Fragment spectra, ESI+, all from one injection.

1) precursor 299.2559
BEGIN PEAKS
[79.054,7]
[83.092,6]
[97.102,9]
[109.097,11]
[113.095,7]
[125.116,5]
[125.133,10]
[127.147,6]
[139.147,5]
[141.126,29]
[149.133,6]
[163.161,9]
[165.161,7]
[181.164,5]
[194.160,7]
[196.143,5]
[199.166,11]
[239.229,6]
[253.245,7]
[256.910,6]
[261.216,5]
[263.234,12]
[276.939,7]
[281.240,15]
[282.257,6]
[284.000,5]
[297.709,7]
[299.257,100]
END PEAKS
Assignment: Ion formula C18H35O3+; adduct and structure open. This scan alone may not settle the call. It comes off at 8.8 min.

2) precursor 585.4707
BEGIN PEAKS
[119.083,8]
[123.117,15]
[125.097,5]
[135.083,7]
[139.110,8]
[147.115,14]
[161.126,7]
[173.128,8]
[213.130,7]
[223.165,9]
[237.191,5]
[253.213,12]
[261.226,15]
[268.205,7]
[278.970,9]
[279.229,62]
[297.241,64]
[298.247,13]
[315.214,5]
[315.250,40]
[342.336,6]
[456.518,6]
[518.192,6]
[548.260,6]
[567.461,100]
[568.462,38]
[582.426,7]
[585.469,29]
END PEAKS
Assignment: Best ion formula, uncertain: C34H65O7+. It comes off at 8.8 min.
Fragment ions: 123.117 C9H15+ | 125.097 C8H13O+ | 139.110 C9H15O+ | 253.213 C16H29O2+ | 279.229 C18H31O2+ | 297.241 C18H33O3+ | 315.214 C17H31O5+ | 315.250 C18H35O4+ | 567.461 C34H63O6+ (H2O lost) | 585.469 precursor

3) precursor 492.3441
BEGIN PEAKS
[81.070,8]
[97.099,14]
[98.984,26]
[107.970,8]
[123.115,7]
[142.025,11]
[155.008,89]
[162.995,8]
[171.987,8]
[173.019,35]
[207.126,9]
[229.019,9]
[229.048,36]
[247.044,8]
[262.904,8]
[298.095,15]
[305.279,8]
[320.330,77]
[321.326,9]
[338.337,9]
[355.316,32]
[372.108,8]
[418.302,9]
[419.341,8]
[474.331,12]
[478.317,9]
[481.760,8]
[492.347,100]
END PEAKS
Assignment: Best ion formula, uncertain: C25H51NO6P+. This scan alone may not settle the call. Confidence 0.85. It comes off at 8.8 min.
Fragment ions: 81.070 C6H9+ | 98.984 H4O4P+ | 142.025 C2H9NO4P+ | 173.019 C3H10O6P+ | 320.330 C22H42N+ | 474.331 C25H49NO5P+ (H2O lost) | 492.347 precursor

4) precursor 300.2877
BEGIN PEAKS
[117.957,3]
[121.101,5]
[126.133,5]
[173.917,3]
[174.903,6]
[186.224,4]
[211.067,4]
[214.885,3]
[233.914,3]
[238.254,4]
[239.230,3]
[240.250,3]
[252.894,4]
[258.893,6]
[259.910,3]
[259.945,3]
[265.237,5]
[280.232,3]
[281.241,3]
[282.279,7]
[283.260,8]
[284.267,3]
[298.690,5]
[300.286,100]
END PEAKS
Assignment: Ion formula C18H38NO2+; adduct and structure open. This scan alone may not settle the call. It comes off at 8.9 min.

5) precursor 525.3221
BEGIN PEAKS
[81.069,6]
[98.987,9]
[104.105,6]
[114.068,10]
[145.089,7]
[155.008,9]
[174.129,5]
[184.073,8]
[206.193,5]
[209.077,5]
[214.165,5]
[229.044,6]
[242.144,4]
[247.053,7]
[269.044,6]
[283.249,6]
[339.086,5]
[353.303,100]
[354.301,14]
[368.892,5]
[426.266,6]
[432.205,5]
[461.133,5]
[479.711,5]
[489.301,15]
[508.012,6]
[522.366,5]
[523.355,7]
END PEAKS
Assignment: C25H50O9P+; most likely C25H49O9P as [M+H]+. No structure assigned. This scan alone may not settle the call. Confidence 0.73. It comes off at 9.0 min.
Fragment ions: 81.069 C6H9+ | 353.303 C22H41O3+ | 489.301 C25H46O7P+ (2 H2O lost)

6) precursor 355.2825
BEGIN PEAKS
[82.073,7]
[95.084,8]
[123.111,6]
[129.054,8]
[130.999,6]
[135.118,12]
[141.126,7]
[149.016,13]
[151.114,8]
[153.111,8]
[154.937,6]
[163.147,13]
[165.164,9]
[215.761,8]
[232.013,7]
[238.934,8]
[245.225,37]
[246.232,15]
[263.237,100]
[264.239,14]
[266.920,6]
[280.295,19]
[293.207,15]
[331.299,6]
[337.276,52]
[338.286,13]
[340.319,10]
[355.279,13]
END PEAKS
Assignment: A weak lead: MG 18:2, C21H38O4, [M+H]+. Confidence 0.69. It comes off at 9.0 min.
Fragment ions: 95.084 C7H11+ | 129.054 C6H9O3+ | 135.118 C10H15+ | 141.126 C9H17O+ | 163.147 C12H19+ | 165.164 C12H21+ | 245.225 C18H29+ | 263.237 C18H31O+ (C3H8O3 lost) | 337.276 C21H37O3+ (H2O lost)

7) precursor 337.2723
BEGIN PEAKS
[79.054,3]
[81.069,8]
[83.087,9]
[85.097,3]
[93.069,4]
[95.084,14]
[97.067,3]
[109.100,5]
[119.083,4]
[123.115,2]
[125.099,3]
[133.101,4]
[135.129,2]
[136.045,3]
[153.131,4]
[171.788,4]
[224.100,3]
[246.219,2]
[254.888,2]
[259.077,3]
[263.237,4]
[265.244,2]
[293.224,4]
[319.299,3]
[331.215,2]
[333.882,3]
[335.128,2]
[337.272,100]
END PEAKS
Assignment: Best ion formula, uncertain: C21H37O3+. It comes off at 9.0 min.

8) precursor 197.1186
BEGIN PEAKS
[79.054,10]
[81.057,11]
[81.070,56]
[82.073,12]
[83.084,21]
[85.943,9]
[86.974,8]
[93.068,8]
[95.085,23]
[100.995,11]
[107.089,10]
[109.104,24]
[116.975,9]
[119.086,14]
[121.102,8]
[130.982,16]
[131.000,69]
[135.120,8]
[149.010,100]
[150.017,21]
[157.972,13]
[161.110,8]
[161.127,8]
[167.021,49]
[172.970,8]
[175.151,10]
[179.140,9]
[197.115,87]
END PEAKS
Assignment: Fragments with one fitting formula: 121.102 C9H13+, 119.086 C9H11+. It comes off at 9.0 min.

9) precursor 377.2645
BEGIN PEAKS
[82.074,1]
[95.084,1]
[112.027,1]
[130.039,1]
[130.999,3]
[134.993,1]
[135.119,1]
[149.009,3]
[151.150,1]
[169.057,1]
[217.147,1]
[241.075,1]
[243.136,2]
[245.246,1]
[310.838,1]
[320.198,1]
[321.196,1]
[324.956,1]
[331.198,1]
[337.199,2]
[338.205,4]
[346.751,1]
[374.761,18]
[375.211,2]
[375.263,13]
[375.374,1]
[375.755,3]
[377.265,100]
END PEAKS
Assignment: Best ion formula, uncertain: C21H38NaO4+. This scan alone may not settle the call. It comes off at 9.0 min.

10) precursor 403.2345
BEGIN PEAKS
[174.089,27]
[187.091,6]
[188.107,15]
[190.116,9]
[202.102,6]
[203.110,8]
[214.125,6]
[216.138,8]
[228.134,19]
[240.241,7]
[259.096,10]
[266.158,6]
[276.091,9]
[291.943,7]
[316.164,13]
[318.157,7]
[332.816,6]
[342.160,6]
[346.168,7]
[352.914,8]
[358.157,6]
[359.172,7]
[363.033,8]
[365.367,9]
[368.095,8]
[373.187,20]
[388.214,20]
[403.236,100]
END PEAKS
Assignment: Best ion formula, uncertain: C26H31N2O2+. This scan alone may not settle the call. It comes off at 9.1 min.

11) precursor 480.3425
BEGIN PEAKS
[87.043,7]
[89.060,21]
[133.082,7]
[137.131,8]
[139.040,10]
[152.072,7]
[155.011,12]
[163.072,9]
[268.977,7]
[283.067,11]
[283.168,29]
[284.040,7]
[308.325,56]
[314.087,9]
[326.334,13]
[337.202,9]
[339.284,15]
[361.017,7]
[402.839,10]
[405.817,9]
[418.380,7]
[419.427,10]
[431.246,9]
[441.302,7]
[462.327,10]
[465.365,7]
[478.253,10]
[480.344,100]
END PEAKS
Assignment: Best ion formula, uncertain: C24H51NO6P+. This scan alone may not settle the call. It comes off at 9.1 min.

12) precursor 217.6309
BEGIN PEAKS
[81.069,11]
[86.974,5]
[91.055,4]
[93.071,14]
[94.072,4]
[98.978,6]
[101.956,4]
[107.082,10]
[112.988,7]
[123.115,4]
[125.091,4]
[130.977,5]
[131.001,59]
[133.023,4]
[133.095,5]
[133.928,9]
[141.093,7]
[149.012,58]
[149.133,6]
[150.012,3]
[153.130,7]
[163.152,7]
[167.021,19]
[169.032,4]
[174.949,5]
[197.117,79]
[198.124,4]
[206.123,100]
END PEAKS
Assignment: No annotation. It comes off at 9.2 min.

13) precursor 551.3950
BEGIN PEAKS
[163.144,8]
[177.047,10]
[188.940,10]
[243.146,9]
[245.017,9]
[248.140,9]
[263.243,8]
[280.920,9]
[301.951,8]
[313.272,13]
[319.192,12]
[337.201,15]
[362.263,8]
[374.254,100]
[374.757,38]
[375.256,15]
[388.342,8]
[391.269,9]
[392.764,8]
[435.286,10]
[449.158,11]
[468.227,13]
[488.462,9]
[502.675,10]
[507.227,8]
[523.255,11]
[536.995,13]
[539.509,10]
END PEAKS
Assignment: Best ion formula, uncertain: C31H56N2O4P+. Another ion of the same compound would help confirm this. It comes off at 9.2 min.

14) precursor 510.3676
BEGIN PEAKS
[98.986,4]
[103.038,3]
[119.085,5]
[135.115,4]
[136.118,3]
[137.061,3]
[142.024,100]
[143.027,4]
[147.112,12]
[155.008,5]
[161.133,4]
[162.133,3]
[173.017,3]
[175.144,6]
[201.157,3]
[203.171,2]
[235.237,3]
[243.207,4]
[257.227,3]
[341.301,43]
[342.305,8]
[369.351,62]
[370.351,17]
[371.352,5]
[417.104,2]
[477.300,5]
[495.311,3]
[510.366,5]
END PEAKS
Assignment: Ion formula C29H53NO4P+; adduct and structure open. Some main peaks are unassigned, so the spectrum may be mixed. It comes off at 9.2 min.

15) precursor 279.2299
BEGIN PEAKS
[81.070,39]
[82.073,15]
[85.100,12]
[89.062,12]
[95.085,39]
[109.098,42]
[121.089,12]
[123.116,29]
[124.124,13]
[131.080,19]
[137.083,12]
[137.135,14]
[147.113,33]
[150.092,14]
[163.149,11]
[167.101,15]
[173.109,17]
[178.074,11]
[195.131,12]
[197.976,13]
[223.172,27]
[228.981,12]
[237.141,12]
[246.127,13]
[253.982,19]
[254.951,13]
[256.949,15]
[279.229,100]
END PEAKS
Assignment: Ion formula C18H31O2+; adduct and structure open. This scan alone may not settle the call. Some main peaks are unassigned, so the spectrum may be mixed. It comes off at 9.2 min.

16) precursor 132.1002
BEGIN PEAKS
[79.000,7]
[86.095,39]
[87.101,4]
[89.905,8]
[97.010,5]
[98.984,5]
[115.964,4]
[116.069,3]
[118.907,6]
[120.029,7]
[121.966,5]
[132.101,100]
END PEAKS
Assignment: Neutral losses: CH2O2 to 86.095. Fragments with one fitting formula: 116.069 C5H10NO2+, 86.095 C5H12N+. Commonly read as 86.095 (leucine or isoleucine immonium), though other structures fit. It comes off at 9.2 min.

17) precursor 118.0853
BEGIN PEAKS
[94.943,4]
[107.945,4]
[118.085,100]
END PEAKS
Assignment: Ion formula C5H12NO2+; adduct and structure open. This scan alone may not settle the call. It comes off at 9.3 min.

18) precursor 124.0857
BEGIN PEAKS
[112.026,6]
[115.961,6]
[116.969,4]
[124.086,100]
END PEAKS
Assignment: Best ion formula, uncertain: C6H10N3+. This scan alone may not settle the call. It comes off at 9.3 min.

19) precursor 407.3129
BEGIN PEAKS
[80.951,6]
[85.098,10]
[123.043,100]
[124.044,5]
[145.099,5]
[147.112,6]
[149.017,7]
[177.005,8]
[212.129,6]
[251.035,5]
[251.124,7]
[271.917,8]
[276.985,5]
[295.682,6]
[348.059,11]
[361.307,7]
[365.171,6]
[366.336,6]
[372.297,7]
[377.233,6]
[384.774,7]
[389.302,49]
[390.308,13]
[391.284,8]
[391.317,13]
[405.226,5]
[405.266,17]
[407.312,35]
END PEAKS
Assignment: C25H43O4+; most likely C25H42O4 as [M+H]+. No structure assigned. This scan alone may not settle the call. Confidence 0.77. It comes off at 9.3 min.
Fragment ions: 123.043 C7H7O2+ | 361.307 C24H41O2+ (CH2O2 lost) | 389.302 C25H41O3+ (H2O lost) | 391.284 C24H39O4+ (CH4 lost) | 407.312 precursor

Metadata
Organism: Mus musculus
MS platform: maXis
Study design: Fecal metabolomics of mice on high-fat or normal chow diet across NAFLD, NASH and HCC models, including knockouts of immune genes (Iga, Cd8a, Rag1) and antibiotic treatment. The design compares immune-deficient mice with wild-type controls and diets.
Treatment: normal chow diet
Health: NASH,lean, adenomas
Strain: C57Bl/6
Antibiotics: none
Material: feces
Method: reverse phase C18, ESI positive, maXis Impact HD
Time: 11 months
Extract: ethanol-water (9:1)
Genotype: wild type
Data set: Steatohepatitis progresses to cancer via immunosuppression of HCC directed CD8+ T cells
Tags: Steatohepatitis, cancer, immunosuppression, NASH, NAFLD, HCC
